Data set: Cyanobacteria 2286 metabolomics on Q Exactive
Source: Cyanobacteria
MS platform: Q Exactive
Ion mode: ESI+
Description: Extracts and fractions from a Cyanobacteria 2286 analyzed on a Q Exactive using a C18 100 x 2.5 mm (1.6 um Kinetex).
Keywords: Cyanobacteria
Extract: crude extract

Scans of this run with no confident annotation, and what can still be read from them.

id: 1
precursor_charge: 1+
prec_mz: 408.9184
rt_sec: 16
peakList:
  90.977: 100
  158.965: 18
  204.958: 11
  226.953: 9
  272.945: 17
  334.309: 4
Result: Likely inorganic or metal-containing ion.

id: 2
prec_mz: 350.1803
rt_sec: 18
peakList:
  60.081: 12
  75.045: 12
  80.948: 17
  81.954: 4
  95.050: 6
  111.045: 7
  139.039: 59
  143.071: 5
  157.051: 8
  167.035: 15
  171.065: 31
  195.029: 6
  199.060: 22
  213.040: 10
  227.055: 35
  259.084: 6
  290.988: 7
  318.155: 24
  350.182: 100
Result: Mass differences fit CH4O to 318.155. Small ions: 143.071 C7H11O3+, 111.045 C6H7O2+, 95.050 C6H7O+, 75.045 C3H7O2+, 60.081 C3H10N+.

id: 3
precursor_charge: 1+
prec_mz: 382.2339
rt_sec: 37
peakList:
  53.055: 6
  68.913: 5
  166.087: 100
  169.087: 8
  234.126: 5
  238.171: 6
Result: Best ion formula, uncertain: C19H32N3O5+.
Fragment ions: 166.087 C9H12NO2+

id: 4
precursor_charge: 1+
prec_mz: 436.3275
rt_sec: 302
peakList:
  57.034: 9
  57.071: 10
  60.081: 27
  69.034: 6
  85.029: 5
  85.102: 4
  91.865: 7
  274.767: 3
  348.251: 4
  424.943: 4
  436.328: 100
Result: Best ion formula, uncertain: C22H46NO7+.
Fragment ions: 57.034 C3H5O+; 57.071 C4H9+; 60.081 C3H10N+; 69.034 C4H5O+; 85.029 C4H5O2+; 85.102 C6H13+; 436.328 C22H46NO7+ precursor

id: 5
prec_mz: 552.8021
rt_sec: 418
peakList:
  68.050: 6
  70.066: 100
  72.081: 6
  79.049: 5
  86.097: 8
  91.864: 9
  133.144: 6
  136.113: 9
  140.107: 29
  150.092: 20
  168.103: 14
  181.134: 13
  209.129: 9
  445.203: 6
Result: Small ions: 168.103 C9H14NO2+, 150.092 C9H12NO+, 136.113 C9H14N+, 86.097 C5H12N+, 72.081 C4H10N+, 70.066 C4H8N+, 68.050 C4H6N+. Commonly read as 70.066 (proline immonium), though other structures fit.

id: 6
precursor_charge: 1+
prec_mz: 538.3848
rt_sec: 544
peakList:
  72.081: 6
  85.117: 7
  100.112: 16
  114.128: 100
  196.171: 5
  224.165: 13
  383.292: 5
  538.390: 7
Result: Best ion formula, uncertain: C29H52N3O6+.
Fragment ions: 72.081 C4H10N+; 100.112 C6H14N+; 114.128 C7H16N+; 196.171 C12H22NO+; 224.165 C13H22NO2+; 383.292 C21H39N2O4+; 538.390 C29H52N3O6+ precursor

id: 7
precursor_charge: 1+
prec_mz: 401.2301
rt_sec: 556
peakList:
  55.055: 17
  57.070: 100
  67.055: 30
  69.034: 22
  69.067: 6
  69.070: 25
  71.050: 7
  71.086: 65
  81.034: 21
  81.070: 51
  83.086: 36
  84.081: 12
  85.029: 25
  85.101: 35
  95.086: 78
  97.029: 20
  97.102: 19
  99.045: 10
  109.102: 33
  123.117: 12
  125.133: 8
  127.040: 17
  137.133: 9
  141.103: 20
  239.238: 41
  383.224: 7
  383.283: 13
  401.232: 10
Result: Small ions: 141.103 C7H13N2O+, 137.133 C10H17+, 127.040 C6H7O3+, 125.133 C9H17+, 123.117 C9H15+, 109.102 C8H13+, 99.045 C5H7O2+, 97.102 C7H13+, 97.029 C5H5O2+, 95.086 C7H11+, 85.101 C6H13+, 85.029 C4H5O2+, 84.081 C5H10N+, 83.086 C6H11+, 81.070 C6H9+, 81.034 C5H5O+, 71.086 C5H11+, 71.050 C4H7O+, 69.070 C5H9+, 69.034 C4H5O+, 67.055 C5H7+, 57.070 C4H9+, 55.055 C4H7+. Candidate ion formulas, none certain: C19H33N2O7+ (97% of fragment height).

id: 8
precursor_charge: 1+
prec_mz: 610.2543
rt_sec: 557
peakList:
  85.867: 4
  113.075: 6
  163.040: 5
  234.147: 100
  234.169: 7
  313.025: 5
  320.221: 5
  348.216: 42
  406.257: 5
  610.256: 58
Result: Candidate ion formulas, none certain: C22H44NO18+ (86% of fragment height).
